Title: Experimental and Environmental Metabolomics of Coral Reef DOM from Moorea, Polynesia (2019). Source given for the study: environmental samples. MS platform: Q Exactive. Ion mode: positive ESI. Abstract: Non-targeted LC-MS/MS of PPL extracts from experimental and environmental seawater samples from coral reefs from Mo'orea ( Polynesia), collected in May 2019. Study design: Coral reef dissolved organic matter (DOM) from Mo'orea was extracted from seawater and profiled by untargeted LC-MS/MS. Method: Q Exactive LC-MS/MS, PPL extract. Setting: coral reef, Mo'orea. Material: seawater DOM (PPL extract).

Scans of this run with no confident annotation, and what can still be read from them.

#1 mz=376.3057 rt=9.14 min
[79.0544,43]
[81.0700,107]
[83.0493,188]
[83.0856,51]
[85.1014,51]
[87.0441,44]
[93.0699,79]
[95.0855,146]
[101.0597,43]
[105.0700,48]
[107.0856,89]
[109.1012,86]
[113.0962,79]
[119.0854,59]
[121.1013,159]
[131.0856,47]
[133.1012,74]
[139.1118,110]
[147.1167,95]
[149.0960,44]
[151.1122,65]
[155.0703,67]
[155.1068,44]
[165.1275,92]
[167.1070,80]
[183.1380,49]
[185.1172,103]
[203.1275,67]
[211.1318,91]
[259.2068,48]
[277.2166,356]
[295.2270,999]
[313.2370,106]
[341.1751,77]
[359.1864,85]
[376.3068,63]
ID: Ion formula probably C20H42NO5+. (p = 0.52).
Annotated peaks: 79.0544 C6H7+ | 81.0700 C6H9+ | 83.0493 C5H7O+ | 83.0856 C6H11+ | 85.1014 C6H13+ | 87.0441 C4H7O2+ | 93.0699 C7H9+ | 95.0855 C7H11+ | 101.0597 C5H9O2+ | 105.0700 C8H9+ | 107.0856 C8H11+ | 109.1012 C8H13+ | 113.0962 C7H13O+ | 119.0854 C9H11+ | 121.1013 C9H13+ | 131.0856 C10H11+ | 133.1012 C10H13+ | 139.1118 C9H15O+ | 147.1167 C11H15+ | 149.0960 C10H13O+ | 151.1122 C10H15O+ | 155.0703 C8H11O3+ | 155.1068 C9H15O2+ | 165.1275 C11H17O+ | 167.1070 C10H15O2+ | 183.1380 C11H19O2+ loss of C9H23NO3 | 185.1172 C10H17O3+ loss of C10H25NO2 | 203.1275 C10H19O4+ loss of C10H23NO | 277.2166 C18H29O2+ loss of C2H13NO3 | 295.2270 C18H31O3+ loss of C2H11NO2 | 313.2370 C18H33O4+ loss of C2H9NO | 376.3068 C20H42NO5+ precursor

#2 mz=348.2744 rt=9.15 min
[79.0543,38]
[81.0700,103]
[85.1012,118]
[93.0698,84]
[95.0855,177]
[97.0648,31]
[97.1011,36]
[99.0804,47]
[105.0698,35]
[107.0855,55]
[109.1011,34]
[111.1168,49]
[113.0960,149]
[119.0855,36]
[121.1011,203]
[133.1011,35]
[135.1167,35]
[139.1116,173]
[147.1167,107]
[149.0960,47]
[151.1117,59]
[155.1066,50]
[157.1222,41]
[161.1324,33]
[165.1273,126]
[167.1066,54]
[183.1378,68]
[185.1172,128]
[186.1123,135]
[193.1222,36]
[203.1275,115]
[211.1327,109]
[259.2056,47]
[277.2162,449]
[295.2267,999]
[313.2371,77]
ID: A weak lead: FA 18:1;O3, C18H34O5, [M+NH4]+. (p = 0.58).
Annotated peaks: 81.0700 C6H9+ | 85.1012 C6H13+ | 93.0698 C7H9+ | 95.0855 C7H11+ | 99.0804 C6H11O+ | 107.0855 C8H11+ | 111.1168 C8H15+ | 113.0960 C7H13O+ | 121.1011 C9H13+ | 139.1116 C9H15O+ | 147.1167 C11H15+ | 149.0960 C10H13O+ loss of C8H25NO4 | 151.1117 C10H15O+ loss of C8H23NO4 | 155.1066 C9H15O2+ loss of C9H23NO3 | 157.1222 C9H17O2+ loss of C9H21NO3 | 165.1273 C11H17O+ loss of C7H21NO4 | 167.1066 C10H15O2+ loss of C8H23NO3 | 183.1378 C11H19O2+ loss of C7H19NO3 | 185.1172 C10H17O3+ loss of C8H21NO2 | 186.1123 C9H16NO3+ loss of C9H22O2 | 203.1275 C10H19O4+ loss of C8H19NO | 259.2056 C18H27O+ loss of H11NO4 | 277.2162 C18H29O2+ loss of H9NO3 | 295.2267 C18H31O3+ loss of 2 H2O + NH3 | 313.2371 C18H33O4+ loss of H2O + NH3

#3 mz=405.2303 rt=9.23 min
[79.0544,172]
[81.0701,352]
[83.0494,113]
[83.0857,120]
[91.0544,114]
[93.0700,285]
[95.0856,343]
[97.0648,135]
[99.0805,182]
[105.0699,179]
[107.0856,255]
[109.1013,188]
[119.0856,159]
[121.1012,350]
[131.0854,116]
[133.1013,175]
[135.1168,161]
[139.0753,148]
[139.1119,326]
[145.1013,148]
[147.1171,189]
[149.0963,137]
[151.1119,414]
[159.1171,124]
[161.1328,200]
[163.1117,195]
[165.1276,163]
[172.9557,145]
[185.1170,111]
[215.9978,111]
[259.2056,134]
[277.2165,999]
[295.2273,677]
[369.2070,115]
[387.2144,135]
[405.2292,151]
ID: Fragments with one fitting formula: 165.1276 C11H17O+, 163.1117 C11H15O+, 161.1328 C12H17+, 159.1171 C12H15+, 151.1119 C10H15O+, 149.0963 C10H13O+, 147.1171 C11H15+, 145.1013 C11H13+, 139.1119 C9H15O+, 139.0753 C8H11O2+, 135.1168 C10H15+, 133.1013 C10H13+, 131.0854 C10H11+, 121.1012 C9H13+, 119.0856 C9H11+, 109.1013 C8H13+, 107.0856 C8H11+, 105.0699 C8H9+, 99.0805 C6H11O+, 97.0648 C6H9O+, 95.0856 C7H11+, 93.0700 C7H9+, 91.0544 C7H7+, 83.0857 C6H11+, 83.0494 C5H7O+, 81.0701 C6H9+, 79.0544 C6H7+. Ranked ion formulas (unconfirmed): C20H37O6S+ 0.35. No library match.

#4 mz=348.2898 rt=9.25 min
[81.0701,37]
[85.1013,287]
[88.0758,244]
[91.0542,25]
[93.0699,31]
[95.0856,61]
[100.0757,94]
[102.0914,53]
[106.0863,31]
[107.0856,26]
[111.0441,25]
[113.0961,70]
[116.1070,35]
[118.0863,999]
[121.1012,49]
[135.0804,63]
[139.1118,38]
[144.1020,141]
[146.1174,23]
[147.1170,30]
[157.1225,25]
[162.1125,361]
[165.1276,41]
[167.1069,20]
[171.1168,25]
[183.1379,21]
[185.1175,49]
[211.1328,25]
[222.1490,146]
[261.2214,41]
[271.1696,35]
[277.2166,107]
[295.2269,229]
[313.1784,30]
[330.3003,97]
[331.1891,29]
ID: Ion formula C22H38NO2+; adduct and structure open. This scan alone may not settle the call. (p = 0.98).
Annotated peaks: 85.1013 C6H13+ | 88.0758 C4H10NO+ | 95.0856 C7H11+ | 100.0757 C5H10NO+ | 102.0914 C5H12NO+ | 113.0961 C7H13O+ | 118.0863 C5H12NO2+ | 121.1012 C9H13+ | 135.0804 C9H11O+ | 144.1020 C7H14NO2+ | 165.1276 C11H17O+ loss of C11H21NO | 222.1490 C13H20NO2+ loss of C9H18 | 261.2214 C18H29O+ loss of C4H9NO | 277.2166 C18H29O2+ loss of C4H9N

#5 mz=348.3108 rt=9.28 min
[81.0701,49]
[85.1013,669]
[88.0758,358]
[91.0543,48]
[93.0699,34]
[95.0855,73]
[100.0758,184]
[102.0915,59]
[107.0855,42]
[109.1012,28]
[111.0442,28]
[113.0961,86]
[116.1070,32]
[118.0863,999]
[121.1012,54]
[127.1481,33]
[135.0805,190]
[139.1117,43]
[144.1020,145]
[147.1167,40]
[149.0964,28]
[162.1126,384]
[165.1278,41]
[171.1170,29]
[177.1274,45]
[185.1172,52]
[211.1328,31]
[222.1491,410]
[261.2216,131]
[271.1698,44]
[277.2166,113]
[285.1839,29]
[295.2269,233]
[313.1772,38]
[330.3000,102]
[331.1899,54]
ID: Ion C19H42NO4+, likely [M+H]+ of C19H41NO4; structure open. (p = 0.88).
Annotated peaks: 81.0701 C6H9+ | 85.1013 C6H13+ | 88.0758 C4H10NO+ | 91.0543 C7H7+ | 95.0855 C7H11+ | 100.0758 C5H10NO+ | 102.0915 C5H12NO+ | 107.0855 C8H11+ | 113.0961 C7H13O+ | 118.0863 C5H12NO2+ | 121.1012 C9H13+ | 135.0805 C9H11O+ | 139.1117 C9H15O+ | 144.1020 C7H14NO2+ | 147.1167 C11H15+ | 162.1126 C7H16NO3+ loss of C12H26O | 165.1278 C11H17O+ loss of C8H25NO3 | 177.1274 C12H17O+ loss of C7H25NO3 | 185.1172 C10H17O3+ loss of C9H25NO | 330.3000 C19H40NO3+ loss of H2O
Chance of each structure for C19H41NO4 [M+H]+: 1-[bis(2-hydroxyethyl)amino]-3-dodecoxypropan-2-ol, CCCCCCCCCCCCOCC(O)CN(CCO)CCO (0.13) | none of these (0.87)

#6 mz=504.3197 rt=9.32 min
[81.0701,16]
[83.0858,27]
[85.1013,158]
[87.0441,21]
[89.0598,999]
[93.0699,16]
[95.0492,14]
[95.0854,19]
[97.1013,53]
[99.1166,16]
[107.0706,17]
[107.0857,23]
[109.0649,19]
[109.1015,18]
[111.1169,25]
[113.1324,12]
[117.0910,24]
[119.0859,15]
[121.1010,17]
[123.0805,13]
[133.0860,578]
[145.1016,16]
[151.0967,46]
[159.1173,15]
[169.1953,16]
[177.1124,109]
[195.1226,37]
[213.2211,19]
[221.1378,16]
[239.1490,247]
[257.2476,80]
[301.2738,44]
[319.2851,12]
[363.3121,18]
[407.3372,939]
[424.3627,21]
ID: Likely C12-alkyl-5-ethoxy-sulfate, CCCCCCCCCCCCOCCOCCOCCOCCOCCOS(=O)(=O)O or a close isomer (C22H46O9S, [M+NH4]+). Class: Organic sulfuric acids and derivatives. (p = 0.74).
Annotated peaks: 85.1013 C6H13+ | 89.0598 C4H9O2+ | 97.1013 C7H13+ | 133.0860 C6H13O3+ | 151.0967 C6H15O4+ | 177.1124 C8H17O4+ | 239.1490 C10H23O6+ | 257.2476 C16H33O2+ | 301.2738 C18H37O3+ | 407.3372 C22H47O6+ loss of H3NO3S
Chance of each structure for C22H46O9S [M+NH4]+: C12-alkyl-5-ethoxy-sulfate, CCCCCCCCCCCCOCCOCCOCCOCCOCCOS(=O)(=O)O (0.74) | none of these (0.26)

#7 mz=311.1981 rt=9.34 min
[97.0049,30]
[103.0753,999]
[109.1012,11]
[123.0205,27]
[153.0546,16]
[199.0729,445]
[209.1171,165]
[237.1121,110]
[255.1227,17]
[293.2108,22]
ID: Fragments with one fitting formula: 103.0753 C5H11O2+. Ranked ion formulas (unconfirmed): C14H32O5P+ 0.37. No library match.

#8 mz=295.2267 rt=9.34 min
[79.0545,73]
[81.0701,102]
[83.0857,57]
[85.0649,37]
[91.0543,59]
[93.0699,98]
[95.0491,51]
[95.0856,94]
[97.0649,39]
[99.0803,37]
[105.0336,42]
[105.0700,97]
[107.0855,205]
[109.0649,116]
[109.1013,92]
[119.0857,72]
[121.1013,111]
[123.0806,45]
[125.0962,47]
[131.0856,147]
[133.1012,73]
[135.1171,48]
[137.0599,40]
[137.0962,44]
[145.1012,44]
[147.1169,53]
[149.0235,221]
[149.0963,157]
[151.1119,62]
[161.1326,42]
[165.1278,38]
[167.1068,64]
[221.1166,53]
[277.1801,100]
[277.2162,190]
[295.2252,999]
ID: Ion formula C18H31O3+; adduct and structure open. (p = 1.00).
Annotated peaks: 79.0545 C6H7+ | 81.0701 C6H9+ | 83.0857 C6H11+ | 85.0649 C5H9O+ | 91.0543 C7H7+ | 93.0699 C7H9+ | 95.0491 C6H7O+ | 95.0856 C7H11+ | 97.0649 C6H9O+ loss of C12H22O2 | 99.0803 C6H11O+ loss of C12H20O2 | 105.0336 C7H5O+ loss of C11H26O2 | 105.0700 C8H9+ loss of C10H22O3 | 107.0855 C8H11+ loss of C10H20O3 | 109.0649 C7H9O+ loss of C11H22O2 | 109.1013 C8H13+ loss of C10H18O3 | 119.0857 C9H11+ loss of C9H20O3 | 121.1013 C9H13+ loss of C9H18O3 | 123.0806 C8H11O+ loss of C10H20O2 | 125.0962 C8H13O+ loss of C10H18O2 | 131.0856 C10H11+ loss of C8H20O3 | 133.1012 C10H13+ loss of C8H18O3 | 135.1171 C10H15+ loss of C8H16O3 | 137.0599 C8H9O2+ loss of C10H22O | 137.0962 C9H13O+ loss of C9H18O2 | 145.1012 C11H13+ loss of C7H18O3 | 147.1169 C11H15+ loss of C7H16O3 | 149.0963 C10H13O+ loss of C8H18O2 | 151.1119 C10H15O+ loss of C8H16O2 | 161.1326 C12H17+ loss of C6H14O3 | 165.1278 C11H17O+ loss of C7H14O2 | 167.1068 C10H15O2+ loss of C8H16O | 277.2162 C18H29O2+ loss of H2O | 295.2252 C18H31O3+ precursor

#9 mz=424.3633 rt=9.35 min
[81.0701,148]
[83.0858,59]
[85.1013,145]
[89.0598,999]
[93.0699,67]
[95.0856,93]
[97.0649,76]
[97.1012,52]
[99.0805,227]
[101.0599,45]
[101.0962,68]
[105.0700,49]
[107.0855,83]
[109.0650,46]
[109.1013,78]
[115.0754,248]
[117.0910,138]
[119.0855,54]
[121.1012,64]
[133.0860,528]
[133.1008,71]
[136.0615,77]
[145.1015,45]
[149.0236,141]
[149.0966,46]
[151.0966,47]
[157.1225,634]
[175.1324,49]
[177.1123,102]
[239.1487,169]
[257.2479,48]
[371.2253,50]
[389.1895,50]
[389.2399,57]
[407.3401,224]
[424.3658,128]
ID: Likely Laureth-5, CCCCCCCCCCCCOCCOCCOCCOCCOCCO or a close isomer (C22H46O6, [M+NH4]+). Class: Organooxygen compounds. (p = 0.76).
Annotated peaks: 81.0701 C6H9+ | 83.0858 C6H11+ | 85.1013 C6H13+ | 93.0699 C7H9+ | 95.0856 C7H11+ | 97.0649 C6H9O+ | 97.1012 C7H13+ | 99.0805 C6H11O+ | 101.0599 C5H9O2+ | 101.0962 C6H13O+ | 105.0700 C8H9+ | 107.0855 C8H11+ | 109.0650 C7H9O+ | 109.1013 C8H13+ | 115.0754 C6H11O2+ | 117.0910 C6H13O2+ | 119.0855 C9H11+ | 121.1012 C9H13+ | 133.1008 C10H13+ | 145.1015 C11H13+ | 149.0966 C10H13O+ | 151.0966 C6H15O4+ | 157.1225 C9H17O2+ | 175.1324 C9H19O3+ | 239.1487 C10H23O6+ loss of C12H27N | 424.3658 C22H50NO6+ precursor
Chance of each structure for C22H46O6 [M+NH4]+: Laureth-5, CCCCCCCCCCCCOCCOCCOCCOCCOCCO (0.16) | none of these (0.84)

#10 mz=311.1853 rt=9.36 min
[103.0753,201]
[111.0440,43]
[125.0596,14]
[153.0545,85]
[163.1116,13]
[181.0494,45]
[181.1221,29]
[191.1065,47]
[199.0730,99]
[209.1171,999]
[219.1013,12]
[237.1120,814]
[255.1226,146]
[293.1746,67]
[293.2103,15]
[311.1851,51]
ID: Ion C17H27O5+, likely [M+H]+ of C17H26O5; structure open. (p = 0.83).
Annotated peaks: 103.0753 C5H11O2+ | 111.0440 C6H7O2+ | 153.0545 C8H9O3+ loss of C9H18O2 | 181.0494 C9H9O4+ loss of C8H18O | 191.1065 C12H15O2+ loss of C5H12O3 | 209.1171 C12H17O3+ loss of C5H10O2 | 237.1120 C13H17O4+ loss of C4H10O | 255.1226 C13H19O5+ loss of C4H8 | 293.1746 C17H25O4+ loss of H2O | 311.1851 C17H27O5+ precursor

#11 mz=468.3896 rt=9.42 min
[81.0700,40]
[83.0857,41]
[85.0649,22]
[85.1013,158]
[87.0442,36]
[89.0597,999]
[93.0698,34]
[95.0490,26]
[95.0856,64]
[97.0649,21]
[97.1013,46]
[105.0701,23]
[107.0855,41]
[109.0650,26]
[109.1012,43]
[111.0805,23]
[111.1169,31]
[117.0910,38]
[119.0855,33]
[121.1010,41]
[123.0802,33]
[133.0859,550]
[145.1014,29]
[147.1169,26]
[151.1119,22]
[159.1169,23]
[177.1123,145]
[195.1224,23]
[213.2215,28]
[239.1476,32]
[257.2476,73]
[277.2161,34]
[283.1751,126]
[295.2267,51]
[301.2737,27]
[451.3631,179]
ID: Ion C24H54NO7+, likely [M+NH4]+ of C24H50O7; structure open. Class: Organooxygen compounds. (p = 0.79).
Annotated peaks: 83.0857 C6H11+ | 85.1013 C6H13+ | 95.0856 C7H11+ | 97.1013 C7H13+ | 107.0855 C8H11+ | 109.1012 C8H13+ | 121.1010 C9H13+ | 257.2476 C16H33O2+ | 283.1751 C12H27O7+ loss of C12H27N | 451.3631 C24H51O7+ loss of NH3
Chance of each structure for C24H50O7 [M+NH4]+: Hexaethylene glycol monododecyl ether, CCCCCCCCCCCCOCCOCCOCCOCCOCCOCCO (0.38) | CCCCCCCCCCC(C)OCCOCCOCCOCCOCCOCCO (in silico) (0.05) | none of these (0.57)

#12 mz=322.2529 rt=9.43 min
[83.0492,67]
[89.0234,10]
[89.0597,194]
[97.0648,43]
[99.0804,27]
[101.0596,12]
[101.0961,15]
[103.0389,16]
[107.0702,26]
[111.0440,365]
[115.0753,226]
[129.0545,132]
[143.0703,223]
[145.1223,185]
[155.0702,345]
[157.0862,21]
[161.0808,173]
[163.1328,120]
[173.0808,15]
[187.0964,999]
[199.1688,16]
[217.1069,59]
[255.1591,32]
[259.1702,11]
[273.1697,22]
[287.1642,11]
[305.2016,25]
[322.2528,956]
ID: Fragments with one fitting formula: 145.1223 C8H17O2+, 115.0753 C6H11O2+, 111.0440 C6H7O2+, 89.0597 C4H9O2+, 83.0492 C5H7O+. Often a marker: 89.0597 (polyethylene glycol unit); isomers are possible. No confident formula. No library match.

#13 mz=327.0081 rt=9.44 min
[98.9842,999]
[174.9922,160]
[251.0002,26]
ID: Ion formula probably C9H19Cl3O4P+. (p = 0.80).
Chance of each structure for C9H18Cl3O4P [M+H]+: Tris(2-chloropropyl) phosphate, CC(Cl)COP(=O)(OCC(C)Cl)OCC(C)Cl (0.39) | Tris(1-chloro-2-propyl)phosphate, CC(CCl)OP(=O)(OC(C)CCl)OC(C)CCl (0.17) | bis(1-chloropropan-2-yl) 2-chloropropyl phosphate, CC(Cl)COP(=O)(OC(C)CCl)OC(C)CCl (0.06) | 1-chloropropan-2-yl bis(2-chloropropyl) phosphate, CC(Cl)COP(=O)(OCC(C)Cl)OC(C)CCl (0.04) | Tris(3-chloropropyl) phosphate, O=P(OCCCCl)(OCCCCl)OCCCCl (0.04) | none of these (0.30)

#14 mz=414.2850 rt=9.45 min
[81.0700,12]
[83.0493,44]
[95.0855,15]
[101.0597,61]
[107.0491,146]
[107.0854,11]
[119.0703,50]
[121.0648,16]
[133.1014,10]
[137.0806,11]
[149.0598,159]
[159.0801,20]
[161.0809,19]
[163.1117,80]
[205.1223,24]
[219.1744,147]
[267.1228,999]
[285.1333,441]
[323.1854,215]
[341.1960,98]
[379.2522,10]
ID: Ion formula C22H40NO6+; adduct and structure open. Some main peaks are unassigned, so the spectrum may be mixed.

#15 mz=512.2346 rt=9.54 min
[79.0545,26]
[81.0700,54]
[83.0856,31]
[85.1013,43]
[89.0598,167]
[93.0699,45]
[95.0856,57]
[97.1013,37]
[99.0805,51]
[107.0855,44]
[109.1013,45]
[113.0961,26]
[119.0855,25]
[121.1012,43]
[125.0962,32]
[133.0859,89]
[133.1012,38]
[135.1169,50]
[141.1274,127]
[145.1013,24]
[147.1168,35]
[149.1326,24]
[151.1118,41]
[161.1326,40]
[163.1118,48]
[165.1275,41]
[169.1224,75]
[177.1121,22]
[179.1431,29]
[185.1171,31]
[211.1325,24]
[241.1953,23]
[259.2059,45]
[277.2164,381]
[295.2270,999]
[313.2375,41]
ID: Ranked ion formulas (unconfirmed): C21H38NO13+ 0.52; C22H42NO8S2+ 0.10. The first would be C21H34O13 as [M+NH4]+. If C21H38NO13+: fragments: 313.2375 C18H33O4+, 295.2270 C18H31O3+, 277.2164 C18H29O2+, 259.2059 C18H27O+, 169.1224 C10H17O2+, 165.1275 C11H17O+, 163.1118 C11H15O+, 161.1326 C12H17+, 151.1118 C10H15O+, 141.1274 C9H17O+, 135.1169 C10H15+, 133.0859 C6H13O3+, 121.1012 C9H13+, 109.1013 C8H13+, 107.0855 C8H11+, 99.0805 C6H11O+, 95.0856 C7H11+, 93.0699 C7H9+, 89.0598 C4H9O2+, 85.1013 C6H13+, 81.0700 C6H9+. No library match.
